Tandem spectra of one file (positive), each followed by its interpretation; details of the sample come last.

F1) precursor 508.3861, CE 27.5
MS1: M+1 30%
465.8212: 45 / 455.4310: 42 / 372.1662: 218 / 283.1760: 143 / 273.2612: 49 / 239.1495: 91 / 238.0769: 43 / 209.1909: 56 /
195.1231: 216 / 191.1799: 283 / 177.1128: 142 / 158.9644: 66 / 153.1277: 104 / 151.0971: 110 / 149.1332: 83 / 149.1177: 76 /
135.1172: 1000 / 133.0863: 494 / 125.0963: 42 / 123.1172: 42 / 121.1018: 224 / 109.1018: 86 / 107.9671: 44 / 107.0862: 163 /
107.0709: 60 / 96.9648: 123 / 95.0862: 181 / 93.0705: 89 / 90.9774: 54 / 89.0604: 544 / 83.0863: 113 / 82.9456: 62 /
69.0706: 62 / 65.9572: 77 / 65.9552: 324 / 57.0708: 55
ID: C26H54NO8+; most likely C26H50O8 as [M+NH4]+. No structure assigned. Estimated probability 0.76. tR 15.2 min.
Fragment ions: 57.0708 C4H9+ | 69.0706 C5H9+ | 83.0863 C6H11+ | 89.0604 C4H9O2+ | 93.0705 C7H9+ | 95.0862 C7H11+ | 107.0709 C4H11O3+ | 107.0862 C8H11+ | 109.1018 C8H13+ | 121.1018 C9H13+ | 123.1172 C9H15+ | 125.0963 C8H13O+ | 133.0863 C6H13O3+ | 135.1172 C10H15+ | 149.1177 C7H17O3+ | 149.1332 C11H17+ | 151.0971 C6H15O4+ | 153.1277 C10H17O+ | 177.1128 C8H17O4+ | 191.1799 C14H23+ | 195.1231 C8H19O5+ | 209.1909 C14H25O+ | 239.1495 C10H23O6+ | 283.1760 C12H27O7+

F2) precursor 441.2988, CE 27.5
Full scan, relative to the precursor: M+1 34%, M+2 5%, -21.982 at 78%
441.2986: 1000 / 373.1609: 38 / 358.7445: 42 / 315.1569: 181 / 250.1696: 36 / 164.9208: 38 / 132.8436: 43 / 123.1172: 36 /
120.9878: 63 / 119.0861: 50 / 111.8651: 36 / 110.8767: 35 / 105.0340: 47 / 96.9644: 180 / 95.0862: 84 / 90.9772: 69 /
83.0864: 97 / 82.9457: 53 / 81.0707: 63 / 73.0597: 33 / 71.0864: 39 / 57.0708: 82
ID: [M+Na]+ of C26H42O4; a weak lead is Diisononyl phthalate, CC(C)CCCCCCOC(=O)c1ccccc1C(=O)OCCCCCCC(C)C or something close to it. Class: Benzene and substituted derivatives. This ion alone may not settle the call. Estimated probability 0.63. tR 15.2 min.
Fragment ions: 57.0708 C4H9+ | 71.0864 C5H11+ | 81.0707 C6H9+ | 83.0864 C6H11+ | 95.0862 C7H11+ | 105.0340 C7H5O+ | 119.0861 C9H11+ | 123.1172 C9H15+ | 315.1569 C17H24NaO4+ loss of C9H18 | 441.2986 C26H42NaO4+ (precursor)

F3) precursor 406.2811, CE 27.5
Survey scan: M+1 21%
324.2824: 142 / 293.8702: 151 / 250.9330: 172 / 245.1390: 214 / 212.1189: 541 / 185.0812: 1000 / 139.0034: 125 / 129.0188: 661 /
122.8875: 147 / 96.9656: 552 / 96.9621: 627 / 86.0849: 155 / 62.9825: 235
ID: Composition C20H40NO7+; not identified further. A better scan would help confirm this. tR 15.1 min.

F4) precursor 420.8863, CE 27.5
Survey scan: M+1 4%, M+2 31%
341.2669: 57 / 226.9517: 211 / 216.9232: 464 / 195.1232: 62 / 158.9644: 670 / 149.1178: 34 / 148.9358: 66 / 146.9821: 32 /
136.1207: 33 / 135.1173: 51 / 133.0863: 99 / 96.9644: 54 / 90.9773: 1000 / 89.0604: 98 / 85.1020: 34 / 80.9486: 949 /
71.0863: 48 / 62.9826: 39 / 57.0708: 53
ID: Reads as inorganic or metal-containing ion. Estimated probability 0.80. tR 15.2 min.

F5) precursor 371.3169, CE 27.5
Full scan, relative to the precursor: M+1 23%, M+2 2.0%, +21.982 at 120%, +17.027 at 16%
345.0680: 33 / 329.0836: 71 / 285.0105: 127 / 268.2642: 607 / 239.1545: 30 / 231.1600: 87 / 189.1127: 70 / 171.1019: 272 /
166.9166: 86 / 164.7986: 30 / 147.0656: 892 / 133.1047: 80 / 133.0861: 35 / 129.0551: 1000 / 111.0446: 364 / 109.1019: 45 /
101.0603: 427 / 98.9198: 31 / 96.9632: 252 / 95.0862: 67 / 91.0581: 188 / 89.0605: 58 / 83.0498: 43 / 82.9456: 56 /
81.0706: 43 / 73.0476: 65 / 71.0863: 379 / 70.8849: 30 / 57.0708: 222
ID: Tentatively Di(2-ethylhexyl) adipate, CCCCC(CC)COC(=O)CCCCC(=O)OCC(CC)CCCC (C22H42O4, [M+H]+). Class: Fatty Acyls. Estimated probability 0.67. tR 15.2 min.
Structure candidates for C22H42O4 [M+H]+, most likely first: 67% Di(2-ethylhexyl) adipate, CCCCC(CC)COC(=O)CCCCC(=O)OCC(CC)CCCC | 8% Dioctyl adipate, CCCCCCCCOC(=O)CCCCC(=O)OCCCCCCCC | 25% none of these
Fragment ions: 57.0708 C4H9+ | 71.0863 C5H11+ | 81.0706 C6H9+ | 83.0498 C5H7O+ | 95.0862 C7H11+ | 101.0603 C5H9O2+ | 109.1019 C8H13+ | 111.0446 C6H7O2+ | 129.0551 C6H9O3+ | 147.0656 C6H11O4+ | 171.1019 C9H15O3+ | 189.1127 C9H17O4+ loss of C13H26 | 231.1600 C12H23O4+ loss of C10H20

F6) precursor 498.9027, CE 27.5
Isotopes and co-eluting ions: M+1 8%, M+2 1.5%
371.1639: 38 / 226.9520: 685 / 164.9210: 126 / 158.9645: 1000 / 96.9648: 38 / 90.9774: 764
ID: Reads as inorganic or metal-containing ion. Estimated probability 0.80. tR 15.2 min.

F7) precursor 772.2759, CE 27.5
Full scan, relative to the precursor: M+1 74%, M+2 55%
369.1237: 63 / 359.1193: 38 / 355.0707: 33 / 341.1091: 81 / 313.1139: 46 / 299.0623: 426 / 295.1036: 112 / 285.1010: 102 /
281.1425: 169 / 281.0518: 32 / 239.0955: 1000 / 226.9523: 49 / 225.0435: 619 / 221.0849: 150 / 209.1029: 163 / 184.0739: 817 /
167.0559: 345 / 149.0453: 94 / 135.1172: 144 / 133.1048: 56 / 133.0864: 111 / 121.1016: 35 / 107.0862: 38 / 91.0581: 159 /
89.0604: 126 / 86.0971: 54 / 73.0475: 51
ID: Reads as siloxane background ion. A better scan would help confirm this. Estimated probability 0.93. tR 15.2 min.

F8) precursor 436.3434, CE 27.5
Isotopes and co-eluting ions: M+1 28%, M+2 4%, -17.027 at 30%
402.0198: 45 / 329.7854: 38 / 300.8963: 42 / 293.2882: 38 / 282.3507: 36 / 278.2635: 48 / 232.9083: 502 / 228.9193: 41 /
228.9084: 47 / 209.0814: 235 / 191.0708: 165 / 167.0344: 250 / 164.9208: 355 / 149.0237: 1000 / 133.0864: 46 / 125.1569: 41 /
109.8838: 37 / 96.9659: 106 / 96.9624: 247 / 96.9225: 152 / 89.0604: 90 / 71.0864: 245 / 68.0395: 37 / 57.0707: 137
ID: [M+NH4]+ of C26H42O4; a weak lead is Diisononyl phthalate, CC(C)CCCCCCOC(=O)c1ccccc1C(=O)OCCCCCCC(C)C or something close to it. Class: Benzene and substituted derivatives. Estimated probability 0.67. tR 15.2 min.
Structure candidates for C26H42O4 [M+NH4]+, most likely first: 26% Diisononyl phthalate, CC(C)CCCCCCOC(=O)c1ccccc1C(=O)OCCCCCCC(C)C | 3% 3-O-pentadecyl 1-O-propyl benzene-1,3-dicarboxylate, CCCCCCCCCCCCCCCOC(=O)c1cccc(C(=O)OCCC)c1 | 3% Dinonyl phthalate, CCCCCCCCCOC(=O)c1ccccc1C(=O)OCCCCCCCCC | 3% Octyl decyl phthalate, CCCCCCCCCCOC(=O)c1ccccc1C(=O)OCCCCCCCC | 65% none of these
Fragment ions: 57.0707 C4H9+ | 71.0864 C5H11+ | 149.0237 C8H5O3+ | 167.0344 C8H7O4+ | 191.0708 C11H11O3+ | 209.0814 C11H13O4+

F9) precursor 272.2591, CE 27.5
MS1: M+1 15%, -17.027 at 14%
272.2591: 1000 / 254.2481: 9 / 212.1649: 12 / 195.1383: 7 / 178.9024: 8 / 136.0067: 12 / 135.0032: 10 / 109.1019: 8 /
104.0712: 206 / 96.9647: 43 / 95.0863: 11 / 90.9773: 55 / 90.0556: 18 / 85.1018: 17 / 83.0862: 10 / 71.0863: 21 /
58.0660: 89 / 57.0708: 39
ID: Likely 2-(Dodecyldimethylammonio)acetate, CCCCCCCCCCCC[N+](C)(C)CC(=O)[O-] or a close isomer (C16H33NO2, [M+H]+). Estimated probability 0.72. tR 15.2 min.
Structure candidates for C16H33NO2 [M+H]+, most likely first: 72% 2-(Dodecyldimethylammonio)acetate, CCCCCCCCCCCC[N+](C)(C)CC(=O)[O-] | 28% none of these
Fragment ions: 57.0708 C4H9+ | 58.0660 C3H8N+ | 71.0863 C5H11+ | 83.0862 C6H11+ loss of C10H23NO2 | 85.1018 C6H13+ loss of C10H21NO2 | 90.0556 C3H8NO2+ loss of C13H26 | 95.0863 C7H11+ loss of C9H23NO2 | 104.0712 C4H10NO2+ loss of C12H24 | 254.2481 C16H32NO+ loss of H2O | 272.2591 C16H34NO2+ (precursor)

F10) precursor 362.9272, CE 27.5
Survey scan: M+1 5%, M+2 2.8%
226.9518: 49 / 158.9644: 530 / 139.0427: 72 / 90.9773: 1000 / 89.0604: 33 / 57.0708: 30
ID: Likely salt cluster ion: C5H5O10Na6+. Estimated probability 0.94. tR 15.2 min.

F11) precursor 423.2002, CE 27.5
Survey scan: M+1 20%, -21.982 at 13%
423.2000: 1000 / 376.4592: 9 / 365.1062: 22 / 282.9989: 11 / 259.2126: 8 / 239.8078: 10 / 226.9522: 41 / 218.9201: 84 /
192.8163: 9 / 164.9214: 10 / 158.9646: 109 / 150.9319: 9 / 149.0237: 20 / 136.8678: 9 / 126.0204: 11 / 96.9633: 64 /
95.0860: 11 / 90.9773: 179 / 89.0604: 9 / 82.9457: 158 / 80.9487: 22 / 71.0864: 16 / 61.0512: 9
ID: Composition C20H32NaO8+; not identified further. This ion alone may not settle the call. tR 15.1 min.

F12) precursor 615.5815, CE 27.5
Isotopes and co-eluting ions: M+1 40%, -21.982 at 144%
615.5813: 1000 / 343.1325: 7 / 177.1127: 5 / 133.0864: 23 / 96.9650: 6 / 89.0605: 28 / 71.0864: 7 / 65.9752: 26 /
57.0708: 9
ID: Likely CCCCCCCCCCCCCCCCCC(=O)NCCNC(=O)CCCCCCCCCCCCCCCCC or a close isomer (C38H76N2O2, [M+Na]+). Class: Fatty Acyls. This ion alone may not settle the call. Estimated probability 0.71. tR 15.2 min.
Fragment ions: 57.0708 C4H9+ | 71.0864 C5H11+ | 615.5813 C38H76N2NaO2+ (precursor)

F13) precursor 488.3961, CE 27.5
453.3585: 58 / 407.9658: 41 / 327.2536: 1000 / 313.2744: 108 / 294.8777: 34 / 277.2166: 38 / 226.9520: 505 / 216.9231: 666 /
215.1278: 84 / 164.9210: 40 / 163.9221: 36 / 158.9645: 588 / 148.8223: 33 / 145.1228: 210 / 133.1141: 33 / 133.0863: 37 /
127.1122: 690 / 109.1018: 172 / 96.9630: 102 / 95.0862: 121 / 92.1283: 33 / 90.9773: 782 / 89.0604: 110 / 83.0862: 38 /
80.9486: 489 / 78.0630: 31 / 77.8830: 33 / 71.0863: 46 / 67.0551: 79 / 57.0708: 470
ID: Ion formula probably C27H54NO6+. The spectrum may be mixed. tR 15.2 min.

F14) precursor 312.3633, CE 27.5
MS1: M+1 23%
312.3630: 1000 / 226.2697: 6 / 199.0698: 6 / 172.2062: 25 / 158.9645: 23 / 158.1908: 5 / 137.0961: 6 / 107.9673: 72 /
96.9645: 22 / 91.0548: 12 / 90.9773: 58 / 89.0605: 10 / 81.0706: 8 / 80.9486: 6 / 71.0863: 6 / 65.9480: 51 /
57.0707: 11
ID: Fragments with one fitting formula: 172.2062 C11H26N+, 158.1908 C10H24N+, 91.0548 C7H7+, 89.0605 C4H9O2+, 81.0706 C6H9+. tR 15.2 min.

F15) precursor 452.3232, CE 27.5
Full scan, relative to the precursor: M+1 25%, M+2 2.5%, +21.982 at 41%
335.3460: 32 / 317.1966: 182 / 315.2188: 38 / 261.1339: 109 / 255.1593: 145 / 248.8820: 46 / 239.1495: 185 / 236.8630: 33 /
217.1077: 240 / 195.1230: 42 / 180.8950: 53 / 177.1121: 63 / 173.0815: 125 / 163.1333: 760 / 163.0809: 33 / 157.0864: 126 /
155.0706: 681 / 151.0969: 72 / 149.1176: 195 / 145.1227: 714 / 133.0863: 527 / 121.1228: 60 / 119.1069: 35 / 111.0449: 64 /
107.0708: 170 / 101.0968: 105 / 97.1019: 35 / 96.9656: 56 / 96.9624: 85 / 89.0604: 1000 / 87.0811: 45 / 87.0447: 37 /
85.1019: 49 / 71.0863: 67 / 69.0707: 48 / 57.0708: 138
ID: [M+NH4]+ of C22H42O8, probably Bis[2-(2-butoxyethoxy)ethyl] hexandioate, CCCCOCCOCCOC(=O)CCCCC(=O)OCCOCCOCCCC. Estimated probability 0.72. tR 15.2 min.
Structure candidates for C22H42O8 [M+NH4]+, most likely first: 72% Bis[2-(2-butoxyethoxy)ethyl] hexandioate, CCCCOCCOCCOC(=O)CCCCC(=O)OCCOCCOCCCC | 28% none of these
Fragment ions: 57.0708 C4H9+ (*CCCC) | 69.0707 C5H9+ | 71.0863 C5H11+ | 85.1019 C6H13+ | 87.0811 C5H11O+ (*COCCCC) | 89.0604 C4H9O2+ | 101.0968 C6H13O+ (*CCOCCCC) | 107.0708 C4H11O3+ | 111.0449 C6H7O2+ | 133.0863 C6H13O3+ | 145.1227 C8H17O2+ (*CCOCCOCCCC) | 149.1176 C7H17O3+ | 151.0969 C6H15O4+ | 155.0706 C8H11O3+ | 157.0864 C8H13O3+ | 163.1333 C8H19O3+ (*OCCOCCOCCCC) | 173.0815 C8H13O4+ | 177.1121 C8H17O4+ | 195.1230 C8H19O5+ | 217.1077 C10H17O5+ | 239.1495 C10H23O6+

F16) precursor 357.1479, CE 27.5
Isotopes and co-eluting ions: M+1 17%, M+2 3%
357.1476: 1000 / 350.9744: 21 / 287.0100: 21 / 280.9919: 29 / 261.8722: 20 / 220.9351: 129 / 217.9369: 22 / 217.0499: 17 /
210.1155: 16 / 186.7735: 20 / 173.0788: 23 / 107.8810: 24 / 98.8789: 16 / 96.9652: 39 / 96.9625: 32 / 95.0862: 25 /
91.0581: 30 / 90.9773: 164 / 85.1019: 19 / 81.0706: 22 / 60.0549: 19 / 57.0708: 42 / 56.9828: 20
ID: Fragments with one fitting formula: 95.0862 C7H11+, 85.1019 C6H13+, 81.0706 C6H9+. tR 15.2 min.

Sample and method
Species: Homo sapiens
Instrument: Thermo Q Exactive Orbitrap
Sample: clinical group: healthy; material: adipose tissue; extract: acetonitrile phase (polar lipids); extraction phase: ACN; sample source: Abdominal WAT; chromatography: Reversed phase; Thermo Accucore C18 (150 x 2.1mm,2.6um)
Dataset: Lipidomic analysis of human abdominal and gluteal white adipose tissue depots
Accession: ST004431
